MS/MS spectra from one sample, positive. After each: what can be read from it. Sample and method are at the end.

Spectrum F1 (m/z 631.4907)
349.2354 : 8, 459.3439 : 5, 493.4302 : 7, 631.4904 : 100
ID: Tentative composition C37H68NaO6+. Eluted at 12.4 min.
Peak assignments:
349.2354 C19H34NaO4+
459.3439 C27H48NaO4+
631.4904 C37H68NaO6+ precursor

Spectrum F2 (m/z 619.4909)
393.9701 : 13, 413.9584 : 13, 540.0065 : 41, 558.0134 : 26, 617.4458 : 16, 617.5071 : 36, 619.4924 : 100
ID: Composition C36H68NaO6+; not identified further. A better scan would help confirm this. Eluted at 12.8 min.

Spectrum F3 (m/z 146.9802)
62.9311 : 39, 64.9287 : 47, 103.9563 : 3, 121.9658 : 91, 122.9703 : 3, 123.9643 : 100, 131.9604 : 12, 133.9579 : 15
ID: Reads as inorganic or metal-containing ion. Eluted at 12.4 min.

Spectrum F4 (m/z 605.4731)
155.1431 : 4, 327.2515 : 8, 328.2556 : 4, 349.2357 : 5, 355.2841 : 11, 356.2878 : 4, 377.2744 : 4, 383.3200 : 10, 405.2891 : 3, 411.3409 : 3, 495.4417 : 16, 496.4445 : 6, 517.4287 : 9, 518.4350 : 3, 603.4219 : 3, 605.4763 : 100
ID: Tentative composition C35H66NaO6+. Eluted at 12.5 min.
Peak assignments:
155.1431 C10H19O+
327.2515 C17H36NaO4+
349.2357 C19H34NaO4+
355.2841 C21H39O4+
495.4417 C31H59O4+
605.4763 C35H66NaO6+ precursor

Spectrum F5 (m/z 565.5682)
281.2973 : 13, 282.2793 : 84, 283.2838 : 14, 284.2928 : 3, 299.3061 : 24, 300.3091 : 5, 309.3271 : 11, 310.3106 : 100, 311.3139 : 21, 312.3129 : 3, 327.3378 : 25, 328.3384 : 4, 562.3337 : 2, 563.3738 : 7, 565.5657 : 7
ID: Tentatively N-[2-(hexadecanoylamino)ethyl]octadecanamide, CCCCCCCCCCCCCCCCCC(=O)NCCNC(=O)CCCCCCCCCCCCCCC or a related isomer (C36H72N2O2, [M+H]+). Class: Fatty Acyls. Eluted at 13.1 min.
Chance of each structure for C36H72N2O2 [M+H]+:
0.64 N-[2-(hexadecanoylamino)ethyl]octadecanamide, CCCCCCCCCCCCCCCCCC(=O)NCCNC(=O)CCCCCCCCCCCCCCC
0.36 something else
Peak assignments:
282.2793 C18H36NO+
299.3061 C18H39N2O+
309.3271 C20H41N2+
310.3106 C20H40NO+
327.3378 C20H43N2O+
565.5657 C36H73N2O2+ precursor

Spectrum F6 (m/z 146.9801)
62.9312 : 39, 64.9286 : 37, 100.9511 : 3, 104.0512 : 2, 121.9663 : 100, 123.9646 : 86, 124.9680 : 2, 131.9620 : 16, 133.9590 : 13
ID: Reads as inorganic or metal-containing ion. Eluted at 13.0 min.

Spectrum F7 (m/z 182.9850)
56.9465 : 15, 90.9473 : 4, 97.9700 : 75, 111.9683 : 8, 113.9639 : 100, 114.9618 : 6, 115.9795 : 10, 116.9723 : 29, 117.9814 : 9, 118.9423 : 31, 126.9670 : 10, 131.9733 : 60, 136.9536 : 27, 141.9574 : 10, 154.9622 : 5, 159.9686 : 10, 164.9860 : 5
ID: Reads as inorganic or metal-containing ion. Eluted at 13.4 min.

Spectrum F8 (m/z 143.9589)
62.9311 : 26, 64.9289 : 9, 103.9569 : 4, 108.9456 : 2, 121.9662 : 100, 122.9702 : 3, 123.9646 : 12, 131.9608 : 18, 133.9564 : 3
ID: Reads as inorganic or metal-containing ion. Eluted at 12.5 min.

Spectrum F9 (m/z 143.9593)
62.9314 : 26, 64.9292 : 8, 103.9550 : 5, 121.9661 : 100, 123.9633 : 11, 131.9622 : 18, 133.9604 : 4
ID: Reads as inorganic or metal-containing ion. Eluted at 12.5 min.

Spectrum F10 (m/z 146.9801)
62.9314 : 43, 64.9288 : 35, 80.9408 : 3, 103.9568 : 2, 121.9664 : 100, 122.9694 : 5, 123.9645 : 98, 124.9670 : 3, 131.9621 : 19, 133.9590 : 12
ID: Reads as inorganic or metal-containing ion. Eluted at 13.0 min.

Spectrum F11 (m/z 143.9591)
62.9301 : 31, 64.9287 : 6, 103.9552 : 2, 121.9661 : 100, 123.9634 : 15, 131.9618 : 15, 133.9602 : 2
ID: Reads as inorganic or metal-containing ion. Eluted at 12.4 min.

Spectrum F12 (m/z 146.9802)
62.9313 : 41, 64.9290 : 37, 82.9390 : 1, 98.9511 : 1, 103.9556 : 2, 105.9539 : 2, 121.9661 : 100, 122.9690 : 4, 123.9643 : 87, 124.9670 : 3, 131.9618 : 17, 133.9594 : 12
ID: Reads as inorganic or metal-containing ion. Eluted at 13.1 min.

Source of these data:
Source given for the study: food metagenome
Acquired on: maXis
Study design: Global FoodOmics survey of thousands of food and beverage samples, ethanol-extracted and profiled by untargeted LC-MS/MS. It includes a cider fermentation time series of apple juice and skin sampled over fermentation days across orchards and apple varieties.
Sample metadata: extract: ethanol-water; material: food; method: C18 reverse phase, positive ESI, maXis Impact HD
Project: GFOP - Food - Plate1-26;28
Keywords: Food, Global FoodOmics, GFOP, Beverage
